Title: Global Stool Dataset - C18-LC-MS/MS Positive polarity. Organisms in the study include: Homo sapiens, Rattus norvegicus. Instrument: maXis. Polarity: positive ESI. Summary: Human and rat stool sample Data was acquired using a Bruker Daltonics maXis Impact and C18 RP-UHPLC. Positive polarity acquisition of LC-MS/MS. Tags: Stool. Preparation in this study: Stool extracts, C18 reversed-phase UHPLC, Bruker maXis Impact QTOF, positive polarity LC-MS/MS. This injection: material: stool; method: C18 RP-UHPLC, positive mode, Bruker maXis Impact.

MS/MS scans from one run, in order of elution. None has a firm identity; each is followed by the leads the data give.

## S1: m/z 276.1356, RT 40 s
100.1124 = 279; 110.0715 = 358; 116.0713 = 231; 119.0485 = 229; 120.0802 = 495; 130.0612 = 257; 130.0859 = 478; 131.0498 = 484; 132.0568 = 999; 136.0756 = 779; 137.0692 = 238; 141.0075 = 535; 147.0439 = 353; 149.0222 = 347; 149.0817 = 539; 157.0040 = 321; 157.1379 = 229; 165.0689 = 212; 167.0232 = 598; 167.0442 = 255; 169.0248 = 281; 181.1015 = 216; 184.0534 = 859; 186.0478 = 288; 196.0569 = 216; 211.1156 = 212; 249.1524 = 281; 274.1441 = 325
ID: Low-mass fragments fit 136.0756 C8H10NO+, 120.0802 C8H10N+, 100.1124 C6H14N+. Commonly read as 136.0756 (tyrosine immonium), 120.0802 (phenylalanine immonium), though other structures fit. Formula: undetermined. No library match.

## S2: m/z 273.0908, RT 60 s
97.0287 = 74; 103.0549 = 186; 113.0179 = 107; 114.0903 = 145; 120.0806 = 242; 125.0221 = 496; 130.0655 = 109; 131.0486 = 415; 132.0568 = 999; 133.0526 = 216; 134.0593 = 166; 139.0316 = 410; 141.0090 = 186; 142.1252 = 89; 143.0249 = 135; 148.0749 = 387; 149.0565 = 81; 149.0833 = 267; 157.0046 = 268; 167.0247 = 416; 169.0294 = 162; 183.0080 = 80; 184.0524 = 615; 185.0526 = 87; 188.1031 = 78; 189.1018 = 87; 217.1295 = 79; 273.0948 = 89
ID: Low-mass fragments fit 130.0655 C9H8N+, 120.0806 C8H10N+, 97.0287 C5H5O2+. Commonly read as 120.0806 (phenylalanine immonium), though other structures fit. Formula: undetermined. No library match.

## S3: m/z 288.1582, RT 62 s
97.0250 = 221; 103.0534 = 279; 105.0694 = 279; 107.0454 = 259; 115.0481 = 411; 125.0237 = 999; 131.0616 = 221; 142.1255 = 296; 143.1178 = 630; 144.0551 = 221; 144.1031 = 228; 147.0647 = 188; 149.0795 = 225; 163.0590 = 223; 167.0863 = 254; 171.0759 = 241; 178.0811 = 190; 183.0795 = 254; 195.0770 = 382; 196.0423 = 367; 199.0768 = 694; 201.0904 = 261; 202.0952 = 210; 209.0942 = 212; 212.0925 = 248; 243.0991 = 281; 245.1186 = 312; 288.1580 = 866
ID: C17H22NO3+; most likely C17H21NO3 as [M+H]+. No structure assigned. Much of the strong signal is not assigned to this ion.

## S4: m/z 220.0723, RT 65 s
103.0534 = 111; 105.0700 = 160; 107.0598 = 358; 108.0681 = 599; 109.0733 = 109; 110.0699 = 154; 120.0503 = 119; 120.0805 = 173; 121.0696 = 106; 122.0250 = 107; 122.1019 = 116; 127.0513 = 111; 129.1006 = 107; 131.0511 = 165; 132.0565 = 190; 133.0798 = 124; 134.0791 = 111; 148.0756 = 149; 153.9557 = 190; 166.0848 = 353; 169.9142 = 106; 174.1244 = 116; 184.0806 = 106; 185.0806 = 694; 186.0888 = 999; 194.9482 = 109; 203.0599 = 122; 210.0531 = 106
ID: Low-mass fragments fit 120.0805 C8H10N+, 107.0598 C6H7N2+, 105.0700 C8H9+, 103.0534 C8H7+. Commonly read as 120.0805 (phenylalanine immonium), though other structures fit. Formula: undetermined. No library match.

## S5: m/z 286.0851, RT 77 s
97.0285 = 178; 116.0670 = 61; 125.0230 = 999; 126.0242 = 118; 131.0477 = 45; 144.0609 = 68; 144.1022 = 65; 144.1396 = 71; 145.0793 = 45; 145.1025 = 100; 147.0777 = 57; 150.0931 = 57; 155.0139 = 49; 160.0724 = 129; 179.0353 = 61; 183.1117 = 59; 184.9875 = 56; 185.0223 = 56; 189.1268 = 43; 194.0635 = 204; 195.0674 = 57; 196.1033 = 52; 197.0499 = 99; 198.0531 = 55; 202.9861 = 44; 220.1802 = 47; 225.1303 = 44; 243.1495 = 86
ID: Low-mass fragments fit 144.1022 C7H14NO2+, 125.0230 C6H5O3+, 97.0285 C5H5O2+. Candidate ion formulas, none certain: C11H16N3O4S+ (75% of fragment height). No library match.

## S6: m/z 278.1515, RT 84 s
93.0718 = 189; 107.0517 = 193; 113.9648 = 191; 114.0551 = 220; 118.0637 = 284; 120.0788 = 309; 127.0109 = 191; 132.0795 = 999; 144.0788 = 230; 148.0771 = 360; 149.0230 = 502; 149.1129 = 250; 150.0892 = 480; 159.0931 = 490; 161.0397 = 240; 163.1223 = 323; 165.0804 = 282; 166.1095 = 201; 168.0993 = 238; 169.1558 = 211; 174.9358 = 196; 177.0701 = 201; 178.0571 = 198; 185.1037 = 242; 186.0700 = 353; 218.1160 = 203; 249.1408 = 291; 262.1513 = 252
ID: Low-mass fragments fit 132.0795 C9H10N+, 114.0551 C5H8NO2+. Formula: undetermined. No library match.

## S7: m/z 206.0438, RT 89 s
54.9338 = 73; 55.9505 = 72; 97.0417 = 80; 100.0687 = 81; 104.0508 = 95; 106.0281 = 81 "C6H4NO+ (loss of C4H4O3)"; 110.9747 = 70; 118.0658 = 145; 119.0722 = 76; 130.0667 = 89; 132.0445 = 999 "C8H6NO+ (loss of C2H2O3)"; 132.0823 = 86; 133.0766 = 78; 136.1110 = 87; 137.0635 = 81; 138.0496 = 72; 144.0773 = 78; 145.0204 = 70; 149.1098 = 81; 156.1013 = 72; 160.0389 = 423 "C9H6NO2+ (loss of CH2O2)"; 162.0806 = 80; 170.0385 = 78; 174.0955 = 77; 178.0502 = 694 "C9H8NO3+ (loss of CO)"; 179.0530 = 210; 186.0272 = 73; 202.8758 = 78
ID: Tentatively xanthurenic acid, O=C(O)c1cc(O)c2cccc(O)c2n1 (C10H7NO4, [M+H]+).
Candidates for C10H7NO4 [M+H]+, with the chance of each: xanthurenic acid, O=C(O)c1cc(O)c2cccc(O)c2n1 (0.58); 6-hydroxykynurenic acid, O=C(O)c1cc(=O)c2cc(O)ccc2[nH]1 (0.04); not listed (0.38)

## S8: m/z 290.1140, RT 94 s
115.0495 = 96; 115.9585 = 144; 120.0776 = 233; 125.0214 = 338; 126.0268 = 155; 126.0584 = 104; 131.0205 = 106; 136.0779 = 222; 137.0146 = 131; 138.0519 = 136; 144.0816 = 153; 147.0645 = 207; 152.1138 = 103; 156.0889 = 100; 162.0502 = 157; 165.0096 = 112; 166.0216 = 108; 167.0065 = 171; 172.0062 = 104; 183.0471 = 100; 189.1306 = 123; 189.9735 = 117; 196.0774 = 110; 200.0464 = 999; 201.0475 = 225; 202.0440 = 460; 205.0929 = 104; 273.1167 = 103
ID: Low-mass fragments fit 115.0495 C4H7N2O2+. Formula: undetermined. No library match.

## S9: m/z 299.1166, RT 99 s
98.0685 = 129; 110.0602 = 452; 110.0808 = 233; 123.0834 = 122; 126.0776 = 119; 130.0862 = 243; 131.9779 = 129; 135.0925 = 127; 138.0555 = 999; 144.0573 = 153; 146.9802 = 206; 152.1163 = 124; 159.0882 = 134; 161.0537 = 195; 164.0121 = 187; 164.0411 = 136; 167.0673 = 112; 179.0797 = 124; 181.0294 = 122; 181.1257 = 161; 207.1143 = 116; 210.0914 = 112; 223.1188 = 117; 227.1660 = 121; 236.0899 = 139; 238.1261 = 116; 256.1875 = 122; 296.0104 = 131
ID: Losses from the precursor: C6H8O6 to 123.0834. Low-mass fragments fit 130.0862 C6H12NO2+, 110.0602 C6H8NO+. Formula: undetermined. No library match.

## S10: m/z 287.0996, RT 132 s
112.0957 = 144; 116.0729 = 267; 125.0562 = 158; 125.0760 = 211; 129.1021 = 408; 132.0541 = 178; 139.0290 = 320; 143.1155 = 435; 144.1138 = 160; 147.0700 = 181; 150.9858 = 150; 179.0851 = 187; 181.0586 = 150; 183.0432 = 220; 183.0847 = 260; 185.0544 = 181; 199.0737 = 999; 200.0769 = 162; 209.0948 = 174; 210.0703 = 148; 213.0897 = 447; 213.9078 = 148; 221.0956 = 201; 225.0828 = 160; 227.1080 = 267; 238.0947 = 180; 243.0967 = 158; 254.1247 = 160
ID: Ion formula probably C13H16N2NaO4+. Another ion of the same compound would help confirm this.

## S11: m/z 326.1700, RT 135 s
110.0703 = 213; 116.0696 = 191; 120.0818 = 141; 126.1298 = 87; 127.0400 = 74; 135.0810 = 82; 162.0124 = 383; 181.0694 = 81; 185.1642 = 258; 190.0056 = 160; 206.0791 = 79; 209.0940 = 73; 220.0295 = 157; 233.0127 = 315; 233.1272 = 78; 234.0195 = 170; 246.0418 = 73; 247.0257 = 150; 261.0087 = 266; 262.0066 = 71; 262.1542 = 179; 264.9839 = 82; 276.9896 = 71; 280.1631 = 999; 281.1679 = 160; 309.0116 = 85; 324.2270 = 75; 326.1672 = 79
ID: Losses from the precursor: CH2O2 to 280.1631, CH2O2 + H2O to 262.1542. Low-mass fragments fit 116.0696 C5H10NO2+, 110.0703 C5H8N3+. Commonly read as 110.0703 (histidine immonium), though other structures fit. Formula: undetermined. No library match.

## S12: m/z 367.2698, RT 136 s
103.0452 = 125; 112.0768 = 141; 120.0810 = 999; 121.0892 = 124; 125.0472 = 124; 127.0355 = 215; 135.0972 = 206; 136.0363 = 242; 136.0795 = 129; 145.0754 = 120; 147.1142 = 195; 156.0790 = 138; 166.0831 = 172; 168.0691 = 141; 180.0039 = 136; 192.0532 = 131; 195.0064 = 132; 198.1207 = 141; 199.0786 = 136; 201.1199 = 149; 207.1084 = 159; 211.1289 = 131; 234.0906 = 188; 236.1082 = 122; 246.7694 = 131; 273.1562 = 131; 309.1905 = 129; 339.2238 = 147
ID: Low-mass fragments fit 145.0754 C9H9N2+, 120.0810 C8H10N+. Commonly read as 120.0810 (phenylalanine immonium), though other structures fit. Formula: undetermined. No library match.

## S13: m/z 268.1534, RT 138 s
95.0461 = 33; 98.0964 = 69 "C6H12N+ (loss of C8H10O4)"; 105.0350 = 57; 107.0498 = 41; 112.1114 = 206 "C7H14N+ (loss of C7H8O4)"; 119.0498 = 66; 123.0439 = 999 "C7H7O2+ (loss of C7H15NO2)"; 124.0482 = 146; 129.1409 = 60; 136.0760 = 74 "C8H10NO+ (loss of C6H12O3)"; 137.0581 = 110 "C8H9O2+ (loss of C6H13NO2)"; 142.0294 = 41; 142.0642 = 33; 145.0636 = 379 "C10H9O+ (loss of C4H13NO3)"; 146.0646 = 35; 163.0483 = 39; 164.0680 = 42; 165.0559 = 181; 173.0872 = 34; 175.1172 = 32; 178.0853 = 61 "C10H12NO2+ (loss of C4H10O2)"; 191.0704 = 166 "C11H11O3+ (loss of C3H11NO)"; 192.0691 = 38; 222.1114 = 368 "C12H16NO3+ (loss of C2H6O)"; 223.1171 = 71; 226.1030 = 62; 236.1326 = 33; 268.1551 = 82 "C14H22NO4+ precursor"
ID: C14H22NO4+; most likely C14H21NO4 as [M+H]+. No structure assigned.

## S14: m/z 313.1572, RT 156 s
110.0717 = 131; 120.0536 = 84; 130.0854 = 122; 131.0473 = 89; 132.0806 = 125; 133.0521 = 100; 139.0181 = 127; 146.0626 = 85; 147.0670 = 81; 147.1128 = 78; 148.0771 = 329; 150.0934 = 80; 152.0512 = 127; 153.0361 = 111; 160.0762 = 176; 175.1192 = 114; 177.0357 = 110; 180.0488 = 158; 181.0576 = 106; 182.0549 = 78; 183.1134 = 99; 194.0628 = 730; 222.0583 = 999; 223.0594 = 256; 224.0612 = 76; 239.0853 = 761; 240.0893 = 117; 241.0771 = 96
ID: Low-mass fragments fit 132.0806 C9H10N+. Formula: undetermined. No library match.

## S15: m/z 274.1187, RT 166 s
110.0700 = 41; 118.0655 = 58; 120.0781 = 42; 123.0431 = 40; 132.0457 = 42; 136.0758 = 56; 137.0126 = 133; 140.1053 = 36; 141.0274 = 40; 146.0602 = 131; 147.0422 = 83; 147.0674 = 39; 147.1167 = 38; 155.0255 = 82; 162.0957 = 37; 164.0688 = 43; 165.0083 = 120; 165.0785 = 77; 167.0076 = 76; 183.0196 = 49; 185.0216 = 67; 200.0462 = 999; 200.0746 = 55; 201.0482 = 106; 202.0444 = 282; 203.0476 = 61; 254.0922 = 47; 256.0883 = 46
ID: Low-mass fragments fit 136.0758 C8H10NO+, 118.0655 C8H8N+. Candidate ion formulas, none certain: C12H21NO4P+ (45% of fragment height). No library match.
